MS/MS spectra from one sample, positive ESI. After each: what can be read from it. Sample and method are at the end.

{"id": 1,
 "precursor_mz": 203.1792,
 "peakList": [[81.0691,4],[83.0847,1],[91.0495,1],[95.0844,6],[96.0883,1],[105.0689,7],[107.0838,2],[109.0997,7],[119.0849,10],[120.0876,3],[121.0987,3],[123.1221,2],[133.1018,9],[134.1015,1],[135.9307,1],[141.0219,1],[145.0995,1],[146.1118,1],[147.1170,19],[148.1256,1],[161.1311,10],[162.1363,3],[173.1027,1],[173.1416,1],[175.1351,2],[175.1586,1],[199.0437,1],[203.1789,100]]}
Precursor loses C3H6 to 161.1311, C4H8 to 147.1170. Ion C15H23+, likely [M+H-H2O]+ of C15H24O; structure open. A better scan would help confirm this. (p = 0.78). It comes off at 8.0 min.
Chance of each structure for C15H24O [M+H-H2O]+: CC1=C2C=C(C(C)C)CCC2(C)C(O)CC1: 0.15; CC(C)C1=CC2=C(CCC2(C)O)C(C)CC1: 0.10; something else: 0.75

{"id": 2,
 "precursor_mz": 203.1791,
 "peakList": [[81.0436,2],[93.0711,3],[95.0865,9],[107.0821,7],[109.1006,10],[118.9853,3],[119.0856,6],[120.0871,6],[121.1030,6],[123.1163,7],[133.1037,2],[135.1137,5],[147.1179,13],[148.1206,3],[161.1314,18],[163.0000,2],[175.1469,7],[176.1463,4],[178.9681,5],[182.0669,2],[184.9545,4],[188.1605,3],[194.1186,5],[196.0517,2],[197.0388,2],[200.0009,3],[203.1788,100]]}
Precursor loses C2H4 to 175.1469, C3H6 to 161.1314. Composition C15H23+; not identified further. It comes off at 8.1 min.

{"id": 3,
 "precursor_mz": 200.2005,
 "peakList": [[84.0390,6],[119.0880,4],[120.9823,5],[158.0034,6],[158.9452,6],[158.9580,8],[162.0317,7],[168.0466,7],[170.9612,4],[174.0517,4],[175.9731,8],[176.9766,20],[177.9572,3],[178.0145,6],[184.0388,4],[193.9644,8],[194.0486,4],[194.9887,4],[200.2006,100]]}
Ion formula probably C12H26NO+. It comes off at 8.2 min.

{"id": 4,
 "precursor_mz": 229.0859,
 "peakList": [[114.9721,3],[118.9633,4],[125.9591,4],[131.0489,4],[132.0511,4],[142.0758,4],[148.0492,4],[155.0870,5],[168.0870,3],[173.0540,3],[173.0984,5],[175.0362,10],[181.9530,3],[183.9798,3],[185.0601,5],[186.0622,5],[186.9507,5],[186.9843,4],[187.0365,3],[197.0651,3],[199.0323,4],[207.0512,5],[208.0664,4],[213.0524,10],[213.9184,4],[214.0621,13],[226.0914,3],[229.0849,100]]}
Composition C14H13O3+; not identified further. It comes off at 8.2 min.

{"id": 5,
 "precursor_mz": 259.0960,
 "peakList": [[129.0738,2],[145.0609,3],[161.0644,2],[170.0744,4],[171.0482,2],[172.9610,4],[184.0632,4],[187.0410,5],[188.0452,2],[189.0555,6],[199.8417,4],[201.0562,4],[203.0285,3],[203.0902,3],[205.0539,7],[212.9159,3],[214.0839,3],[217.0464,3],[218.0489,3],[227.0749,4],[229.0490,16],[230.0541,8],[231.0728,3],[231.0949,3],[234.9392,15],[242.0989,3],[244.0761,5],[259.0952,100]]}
Ion formula probably C15H15O4+. It comes off at 8.1 min.

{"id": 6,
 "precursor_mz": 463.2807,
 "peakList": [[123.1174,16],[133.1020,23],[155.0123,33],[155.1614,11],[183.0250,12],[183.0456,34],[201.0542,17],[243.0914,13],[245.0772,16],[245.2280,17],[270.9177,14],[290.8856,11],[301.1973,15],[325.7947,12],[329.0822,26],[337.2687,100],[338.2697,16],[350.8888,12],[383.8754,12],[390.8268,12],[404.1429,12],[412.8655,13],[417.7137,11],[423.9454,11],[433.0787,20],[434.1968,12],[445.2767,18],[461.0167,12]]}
Ion formula probably C23H44O7P+. A better scan would help confirm this. It comes off at 8.3 min.

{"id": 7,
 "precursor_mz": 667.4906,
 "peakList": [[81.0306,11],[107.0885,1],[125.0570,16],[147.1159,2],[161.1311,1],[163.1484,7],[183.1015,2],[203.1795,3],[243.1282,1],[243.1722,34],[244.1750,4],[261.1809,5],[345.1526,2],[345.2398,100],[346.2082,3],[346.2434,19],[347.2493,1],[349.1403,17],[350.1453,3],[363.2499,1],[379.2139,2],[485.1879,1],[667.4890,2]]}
Ion formula probably C40H68NaO6+. (p = 0.57). It comes off at 8.0 min.

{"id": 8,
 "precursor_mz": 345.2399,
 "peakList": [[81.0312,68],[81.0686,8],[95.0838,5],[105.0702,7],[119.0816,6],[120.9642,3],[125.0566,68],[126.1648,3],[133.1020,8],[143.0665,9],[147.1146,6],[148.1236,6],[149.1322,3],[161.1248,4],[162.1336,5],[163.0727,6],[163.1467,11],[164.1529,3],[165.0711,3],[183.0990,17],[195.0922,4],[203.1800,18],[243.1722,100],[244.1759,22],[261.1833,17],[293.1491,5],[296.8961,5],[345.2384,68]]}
Ion C20H34NaO3+, likely [M+Na]+ of C20H34O3; structure open. (p = 0.83). It comes off at 8.0 min.
Chance of each structure for C20H34O3 [M+Na]+: CC(C)CC(=O)OC1CC2(C)OC(C)(C)C1CC1C(C)CCC12: 0.11; CC1=CCC2(C)CCC(O)(C(C)C)C2C(OC(=O)CC(C)C)C1: 0.05; CCC(C)C(=O)OC(C)(C)C12CC3CC(C1)C(C(C)(C)O)(C3)C2: 0.04; something else: 0.80

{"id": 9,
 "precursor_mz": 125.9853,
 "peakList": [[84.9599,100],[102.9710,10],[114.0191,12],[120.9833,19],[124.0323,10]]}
Probably not a sample metabolite as such: calcium adduct ion, CaC3H4NO2+. (p = 0.89). It comes off at 8.2 min.

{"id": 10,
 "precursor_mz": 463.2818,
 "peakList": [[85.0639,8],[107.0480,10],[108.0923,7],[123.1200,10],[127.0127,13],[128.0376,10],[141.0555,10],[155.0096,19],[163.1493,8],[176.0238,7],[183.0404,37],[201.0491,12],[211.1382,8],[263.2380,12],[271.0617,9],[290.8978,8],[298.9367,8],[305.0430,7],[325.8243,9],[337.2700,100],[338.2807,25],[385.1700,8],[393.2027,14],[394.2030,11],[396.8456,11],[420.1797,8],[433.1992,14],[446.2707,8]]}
Ion formula probably C23H44O7P+. It comes off at 8.2 min.

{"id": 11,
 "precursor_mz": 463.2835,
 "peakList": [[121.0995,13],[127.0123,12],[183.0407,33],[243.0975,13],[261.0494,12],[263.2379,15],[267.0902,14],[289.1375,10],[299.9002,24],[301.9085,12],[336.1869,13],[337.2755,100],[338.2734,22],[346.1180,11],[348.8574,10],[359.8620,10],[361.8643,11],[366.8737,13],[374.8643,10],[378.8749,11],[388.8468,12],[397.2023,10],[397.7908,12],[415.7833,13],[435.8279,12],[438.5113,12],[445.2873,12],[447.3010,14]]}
Ion formula probably C23H44O7P+. A better scan would help confirm this. Some main peaks are unassigned, so the spectrum may be mixed. It comes off at 8.3 min.

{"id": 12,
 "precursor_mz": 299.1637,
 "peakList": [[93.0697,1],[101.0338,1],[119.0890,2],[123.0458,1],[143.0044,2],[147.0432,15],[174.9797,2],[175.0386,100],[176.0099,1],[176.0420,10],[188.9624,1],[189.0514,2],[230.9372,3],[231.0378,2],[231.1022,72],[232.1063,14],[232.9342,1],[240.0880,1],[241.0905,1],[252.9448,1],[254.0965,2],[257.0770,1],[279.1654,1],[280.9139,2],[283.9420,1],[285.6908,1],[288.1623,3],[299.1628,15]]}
Composition C19H23O3+; not identified further. A better scan would help confirm this. (p = 0.97). It comes off at 8.1 min.
Chance of each structure for C19H22O3 [M+H]+: 8-(3',3'-dimethylallyl)-7-(3',3'-dimethylallyloxy)coumarin, CC(C)=CCOc1ccc2ccc(=O)oc2c1CC=C(C)C: 0.29; 7-(3-methylbut-2-enoxy)-6-(3-methylbut-2-enyl)chromen-2-one, CC(C)=CCOc1cc2oc(=O)ccc2cc1CC=C(C)C: 0.03; something else: 0.68

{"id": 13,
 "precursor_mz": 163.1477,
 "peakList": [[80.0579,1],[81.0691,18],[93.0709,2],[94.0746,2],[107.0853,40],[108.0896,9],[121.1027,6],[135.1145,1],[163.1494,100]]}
Precursor loses C4H8 to 107.0853. By mass alone: 107.0853 C8H11+, 81.0691 C6H9+. Formula candidates: C12H19+ 0.83. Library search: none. It comes off at 8.0 min.

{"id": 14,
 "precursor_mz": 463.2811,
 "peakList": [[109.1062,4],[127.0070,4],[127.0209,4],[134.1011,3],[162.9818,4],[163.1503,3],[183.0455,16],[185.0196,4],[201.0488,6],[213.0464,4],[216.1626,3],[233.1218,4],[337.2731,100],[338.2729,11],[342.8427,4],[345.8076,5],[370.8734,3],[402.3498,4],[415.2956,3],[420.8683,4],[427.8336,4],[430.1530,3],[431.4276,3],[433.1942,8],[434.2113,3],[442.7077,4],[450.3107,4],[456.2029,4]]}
Likely CCCCCC=CCC=CCCCCCCCC(=O)OCC(O)COP(=O)(O)OCC or a close isomer (C23H43O7P, [M+H]+). Likely class: Glycerophospholipids. (p = 0.72). It comes off at 8.1 min.
Chance of each structure for C23H43O7P [M+H]+: CCCCCC=CCC=CCCCCCCCC(=O)OCC(O)COP(=O)(O)OCC: 0.72; something else: 0.28

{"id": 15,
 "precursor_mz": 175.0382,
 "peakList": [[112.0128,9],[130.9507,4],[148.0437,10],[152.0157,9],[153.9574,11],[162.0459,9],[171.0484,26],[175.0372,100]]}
Ion formula probably C10H7O3+. A better scan would help confirm this. It comes off at 8.2 min.

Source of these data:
Organism: Citrus sinensis
Acquired on: maXis 4G
Preparation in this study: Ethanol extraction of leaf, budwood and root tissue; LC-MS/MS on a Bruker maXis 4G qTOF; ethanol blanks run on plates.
Material: Leaf
Extract: ethanol
Strain: Hamlin scion
Project: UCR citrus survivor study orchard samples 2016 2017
